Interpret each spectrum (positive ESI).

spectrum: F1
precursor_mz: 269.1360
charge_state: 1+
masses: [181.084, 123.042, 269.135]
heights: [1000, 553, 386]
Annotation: Ion formula probably C12H22NaO5+. (p = 0.67). It comes off at 5.8 min.
Fragment ions: 269.135 = C12H22NaO5+ precursor; 181.084 = C8H14NaO3+ loss of C4H8O2; 123.042 = C5H8NaO2+ loss of C7H14O3

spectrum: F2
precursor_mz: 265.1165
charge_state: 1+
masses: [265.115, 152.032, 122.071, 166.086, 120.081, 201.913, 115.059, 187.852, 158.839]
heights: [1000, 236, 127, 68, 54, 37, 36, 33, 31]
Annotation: Composition C11H18N2NaO4+; not identified further. A better scan would help confirm this. (p = 0.91). It comes off at 5.7 min.
Fragment ions: 265.115 = C11H18N2NaO4+ precursor; 166.086 = C9H12NO2+ loss of C2H6NNaO2; 152.032 = C5H7NNaO3+ loss of C6H11NO; 120.081 = C8H10N+ loss of C3H8NNaO4

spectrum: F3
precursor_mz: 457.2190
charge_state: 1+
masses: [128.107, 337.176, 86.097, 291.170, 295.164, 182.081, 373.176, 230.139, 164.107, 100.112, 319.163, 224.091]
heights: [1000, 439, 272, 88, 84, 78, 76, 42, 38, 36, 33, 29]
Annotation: Ion formula probably C21H33N2O9+. (p = 0.61). It comes off at 6.2 min.
Fragment ions: 373.176 = C20H25N2O5+ loss of CH8O4; 337.176 = C17H25N2O5+ loss of C4H8O4; 295.164 = C15H23N2O4+ loss of C6H10O5; 291.170 = C16H23N2O3+ loss of C5H10O6; 230.139 = C11H20NO4+; 182.081 = C9H12NO3+; 128.107 = C7H14NO+; 86.097 = C5H12N+

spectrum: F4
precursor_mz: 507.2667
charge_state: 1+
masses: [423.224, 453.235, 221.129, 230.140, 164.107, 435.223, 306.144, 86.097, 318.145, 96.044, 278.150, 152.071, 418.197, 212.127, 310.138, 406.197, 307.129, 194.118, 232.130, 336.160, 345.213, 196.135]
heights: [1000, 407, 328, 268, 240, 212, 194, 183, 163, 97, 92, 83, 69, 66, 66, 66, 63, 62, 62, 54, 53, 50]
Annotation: Mass differences fit 3 H2O to 453.235. Low-mass fragments fit 164.107 C10H14NO+, 152.071 C8H10NO2+, 96.044 C5H6NO+, 86.097 C5H12N+. It comes off at 5.5 min.

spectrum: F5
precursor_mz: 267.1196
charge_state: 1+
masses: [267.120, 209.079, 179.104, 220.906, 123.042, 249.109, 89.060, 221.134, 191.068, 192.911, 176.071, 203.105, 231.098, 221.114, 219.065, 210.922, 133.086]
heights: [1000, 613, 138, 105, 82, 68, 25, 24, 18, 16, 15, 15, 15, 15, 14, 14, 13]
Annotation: Ion C12H20NaO5+, likely [M+Na]+ of C12H20O5; structure open. (p = 0.88). It comes off at 5.5 min.
Fragment ions: 267.120 = C12H20NaO5+ precursor; 249.109 = C12H18NaO4+ loss of H2O; 209.079 = C9H14NaO4+ loss of C3H6O; 179.104 = C9H16NaO2+ loss of C3H4O3; 123.042 = C5H8NaO2+ loss of C7H12O3; 89.060 = C4H9O2+ loss of C8H11NaO3

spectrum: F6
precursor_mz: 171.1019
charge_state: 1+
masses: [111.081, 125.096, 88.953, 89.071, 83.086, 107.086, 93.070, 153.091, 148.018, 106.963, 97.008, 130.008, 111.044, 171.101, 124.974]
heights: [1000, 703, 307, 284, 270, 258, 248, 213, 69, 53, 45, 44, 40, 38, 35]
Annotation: Ion C9H15O3+, likely [M+H]+ of C9H14O3; structure open. (p = 0.87). It comes off at 5.9 min.
Fragment ions: 171.101 = C9H15O3+ precursor; 153.091 = C9H13O2+ loss of H2O; 125.096 = C8H13O+ loss of CH2O2; 111.081 = C7H11O+ loss of C2H4O2; 107.086 = C8H11+ loss of CH2O2 + H2O; 93.070 = C7H9+ loss of C2H6O3; 83.086 = C6H11+ loss of C3H4O3

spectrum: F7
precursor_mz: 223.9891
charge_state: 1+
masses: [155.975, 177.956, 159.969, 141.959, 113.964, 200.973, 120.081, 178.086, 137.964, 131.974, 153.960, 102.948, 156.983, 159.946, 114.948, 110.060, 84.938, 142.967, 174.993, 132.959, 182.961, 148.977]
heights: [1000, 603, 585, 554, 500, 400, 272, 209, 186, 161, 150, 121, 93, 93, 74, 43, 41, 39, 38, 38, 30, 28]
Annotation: Likely inorganic or metal-containing ion. (p = 0.80). It comes off at 6.0 min.

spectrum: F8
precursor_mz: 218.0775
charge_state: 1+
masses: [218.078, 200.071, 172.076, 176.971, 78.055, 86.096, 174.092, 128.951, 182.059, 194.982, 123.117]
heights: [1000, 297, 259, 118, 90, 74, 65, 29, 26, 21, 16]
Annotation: Low-mass fragments fit 78.055 C2H8NO2+. It comes off at 5.8 min.

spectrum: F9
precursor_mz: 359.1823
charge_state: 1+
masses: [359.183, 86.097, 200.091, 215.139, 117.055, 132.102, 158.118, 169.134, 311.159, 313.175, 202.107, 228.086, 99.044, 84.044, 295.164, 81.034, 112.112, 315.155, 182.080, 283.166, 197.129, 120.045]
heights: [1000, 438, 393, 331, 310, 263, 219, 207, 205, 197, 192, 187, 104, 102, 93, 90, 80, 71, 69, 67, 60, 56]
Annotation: Mass differences fit C6H10O5 to 197.129. Tentative formulas, best first: C16H27N2O7+ (91% of fragment height). The first would be C16H26N2O7 as [M+H]+. Assuming C16H27N2O7+: fragments: 315.155 C14H23N2O6+, 313.175 C15H25N2O5+, 295.164 C15H23N2O4+, 283.166 C14H23N2O4+, 228.086 C10H14NO5+, 215.139 C10H19N2O3+, 202.107 C9H16NO4+, 200.091 C9H14NO4+, 197.129 C10H17N2O2+, 169.134 C9H17N2O+, 158.118 C8H16NO2+, 132.102 C6H14NO2+, 120.045 C7H6NO+, 117.055 C5H9O3+, 112.112 C7H14N+, 99.044 C5H7O2+, 86.097 C5H12N+, 84.044 C4H6NO+, 81.034 C5H5O+. It comes off at 5.6 min.

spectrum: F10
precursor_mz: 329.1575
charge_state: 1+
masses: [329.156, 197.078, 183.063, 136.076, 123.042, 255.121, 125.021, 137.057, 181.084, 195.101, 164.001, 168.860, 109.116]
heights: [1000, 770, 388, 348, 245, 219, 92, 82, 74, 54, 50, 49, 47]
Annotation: Ion formula probably C14H26NaO7+. (p = 0.72). It comes off at 6.0 min.
Fragment ions: 329.156 = C14H26NaO7+ precursor; 255.121 = C11H20NaO5+ loss of C3H6O2; 197.078 = C8H14NaO4+ loss of C6H12O3; 183.063 = C7H12NaO4+ loss of C7H14O3; 181.084 = C8H14NaO3+ loss of C6H12O4; 137.057 = C6H10NaO2+ loss of C8H16O5; 125.021 = C4H6NaO3+; 123.042 = C5H8NaO2+

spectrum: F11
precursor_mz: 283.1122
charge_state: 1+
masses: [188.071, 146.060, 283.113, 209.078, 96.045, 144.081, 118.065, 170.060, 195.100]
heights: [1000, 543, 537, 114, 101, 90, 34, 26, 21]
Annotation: Low-mass fragments fit 144.081 C10H10N+, 96.045 C5H6NO+. It comes off at 5.9 min.

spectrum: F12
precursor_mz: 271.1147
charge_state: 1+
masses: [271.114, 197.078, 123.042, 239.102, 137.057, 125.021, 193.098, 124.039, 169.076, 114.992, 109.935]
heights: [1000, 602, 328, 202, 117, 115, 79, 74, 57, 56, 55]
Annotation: Ion formula probably C11H20NaO6+. (p = 0.52). It comes off at 6.2 min.
Fragment ions: 271.114 = C11H20NaO6+ precursor; 197.078 = C8H14NaO4+ loss of C3H6O2; 137.057 = C6H10NaO2+ loss of C5H10O4; 125.021 = C4H6NaO3+ loss of C7H14O3; 123.042 = C5H8NaO2+ loss of C6H12O4

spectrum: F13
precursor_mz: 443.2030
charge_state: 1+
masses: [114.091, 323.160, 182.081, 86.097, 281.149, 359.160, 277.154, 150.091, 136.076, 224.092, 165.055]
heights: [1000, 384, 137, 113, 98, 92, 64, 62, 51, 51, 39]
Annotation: Ion C20H31N2O9+, likely [M+H]+ of C20H30N2O9; structure open. Class: Carboxylic acids and derivatives. (p = 0.75). It comes off at 5.4 min.
Fragment ions: 359.160 = C19H23N2O5+ loss of CH8O4; 323.160 = C16H23N2O5+ loss of C4H8O4; 281.149 = C14H21N2O4+ loss of C6H10O5; 277.154 = C15H21N2O3+ loss of C5H10O6; 224.092 = C11H14NO4+; 182.081 = C9H12NO3+; 150.091 = C9H12NO+; 136.076 = C8H10NO+; 114.091 = C6H12NO+; 86.097 = C5H12N+

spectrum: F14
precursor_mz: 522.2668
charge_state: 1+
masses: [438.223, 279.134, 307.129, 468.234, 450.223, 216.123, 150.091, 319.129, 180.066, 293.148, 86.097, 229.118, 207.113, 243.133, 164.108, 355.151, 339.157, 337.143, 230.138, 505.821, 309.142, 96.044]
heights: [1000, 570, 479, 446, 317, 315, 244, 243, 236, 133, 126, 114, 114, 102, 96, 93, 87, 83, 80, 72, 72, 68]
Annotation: Mass differences fit 3 H2O to 468.234. Low-mass fragments fit 164.108 C10H14NO+, 150.091 C9H12NO+, 96.044 C5H6NO+, 86.097 C5H12N+. It comes off at 5.8 min.

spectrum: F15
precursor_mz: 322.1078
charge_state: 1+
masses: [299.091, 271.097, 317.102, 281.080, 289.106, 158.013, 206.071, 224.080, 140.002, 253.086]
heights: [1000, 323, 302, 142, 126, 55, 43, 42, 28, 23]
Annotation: Likely metal adduct ion. (p = 0.56). It comes off at 5.7 min.

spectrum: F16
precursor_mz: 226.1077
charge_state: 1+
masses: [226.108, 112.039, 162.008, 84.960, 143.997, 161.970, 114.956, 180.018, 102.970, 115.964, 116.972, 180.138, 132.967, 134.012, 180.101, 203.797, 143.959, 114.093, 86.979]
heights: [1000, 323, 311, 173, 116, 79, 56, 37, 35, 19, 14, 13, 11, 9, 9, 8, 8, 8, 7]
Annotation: Composition C11H16NO4+; not identified further. This ion alone may not settle the call. It comes off at 5.5 min.

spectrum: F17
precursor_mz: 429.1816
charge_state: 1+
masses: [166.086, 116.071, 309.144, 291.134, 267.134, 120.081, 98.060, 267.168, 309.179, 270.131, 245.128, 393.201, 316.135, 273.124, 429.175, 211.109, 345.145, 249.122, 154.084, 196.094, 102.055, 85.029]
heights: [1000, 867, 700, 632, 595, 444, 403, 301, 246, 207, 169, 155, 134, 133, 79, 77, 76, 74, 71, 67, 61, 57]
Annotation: Low-mass fragments fit 120.081 C8H10N+, 116.071 C5H10NO2+, 102.055 C4H8NO2+, 98.060 C5H8NO+, 85.029 C4H5O2+. It comes off at 5.4 min.

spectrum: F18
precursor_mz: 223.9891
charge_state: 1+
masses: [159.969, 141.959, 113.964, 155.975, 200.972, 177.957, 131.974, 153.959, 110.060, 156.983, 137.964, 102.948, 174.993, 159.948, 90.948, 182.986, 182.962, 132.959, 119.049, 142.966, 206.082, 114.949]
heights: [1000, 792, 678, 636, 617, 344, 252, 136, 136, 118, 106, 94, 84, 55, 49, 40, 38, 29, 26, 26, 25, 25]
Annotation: Likely inorganic or metal-containing ion. (p = 0.80). It comes off at 5.6 min.

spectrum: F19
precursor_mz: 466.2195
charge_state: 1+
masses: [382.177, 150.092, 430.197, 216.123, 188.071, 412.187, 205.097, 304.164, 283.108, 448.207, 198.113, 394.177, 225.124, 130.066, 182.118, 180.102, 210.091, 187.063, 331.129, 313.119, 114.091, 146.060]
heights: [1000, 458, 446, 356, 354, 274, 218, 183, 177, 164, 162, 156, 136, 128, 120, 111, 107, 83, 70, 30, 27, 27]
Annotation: Ion C22H32N3O8+, likely [M+H]+ of C22H31N3O8; structure open. (p = 0.78). It comes off at 5.8 min.
Fragment ions: 448.207 = C22H30N3O7+ loss of H2O; 430.197 = C22H28N3O6+ loss of 2 H2O; 412.187 = C22H26N3O5+ loss of 3 H2O; 394.177 = C22H24N3O4+ loss of H8O4; 382.177 = C21H24N3O4+ loss of CH8O4; 331.129 = C17H19N2O5+ loss of C5H13NO3; 304.164 = C16H22N3O3+ loss of C6H10O5; 225.124 = C11H17N2O3+; 216.123 = C10H18NO4+; 210.091 = C14H12NO+; 205.097 = C11H13N2O2+; 198.113 = C10H16NO3+; 188.071 = C11H10NO2+; 182.118 = C10H16NO2+; 180.102 = C10H14NO2+; 150.092 = C9H12NO+; 130.066 = C9H8N+

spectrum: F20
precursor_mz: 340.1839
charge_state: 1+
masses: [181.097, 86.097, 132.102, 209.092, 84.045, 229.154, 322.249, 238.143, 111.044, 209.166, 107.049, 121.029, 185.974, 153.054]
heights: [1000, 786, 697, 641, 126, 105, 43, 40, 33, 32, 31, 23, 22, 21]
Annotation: Low-mass fragments fit 132.102 C6H14NO2+, 86.097 C5H12N+, 84.045 C4H6NO+. It comes off at 6.1 min.

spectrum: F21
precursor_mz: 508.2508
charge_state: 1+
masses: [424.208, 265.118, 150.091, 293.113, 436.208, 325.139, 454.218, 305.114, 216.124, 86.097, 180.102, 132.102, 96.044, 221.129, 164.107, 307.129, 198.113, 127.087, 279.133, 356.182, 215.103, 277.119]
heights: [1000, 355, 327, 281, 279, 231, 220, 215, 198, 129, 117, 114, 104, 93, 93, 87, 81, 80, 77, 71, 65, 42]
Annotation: Mass differences fit 3 H2O to 454.218. Low-mass fragments fit 150.091 C9H12NO+, 132.102 C6H14NO2+, 127.087 C6H11N2O+, 96.044 C5H6NO+, 86.097 C5H12N+. It comes off at 5.8 min.

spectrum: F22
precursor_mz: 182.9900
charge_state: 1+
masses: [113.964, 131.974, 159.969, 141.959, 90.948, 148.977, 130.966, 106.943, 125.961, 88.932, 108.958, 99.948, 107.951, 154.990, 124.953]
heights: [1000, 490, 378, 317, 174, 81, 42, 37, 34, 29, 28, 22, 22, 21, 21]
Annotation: Likely inorganic or metal-containing ion. (p = 0.80). It comes off at 5.6 min.

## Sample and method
Mass spectrometer: Q-Exactive
Preparation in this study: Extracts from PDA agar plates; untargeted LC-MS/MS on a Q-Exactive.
Sample: run type: medium control; medium: PDA agar
Project: Fusarium - Serratia Interaction
MassIVE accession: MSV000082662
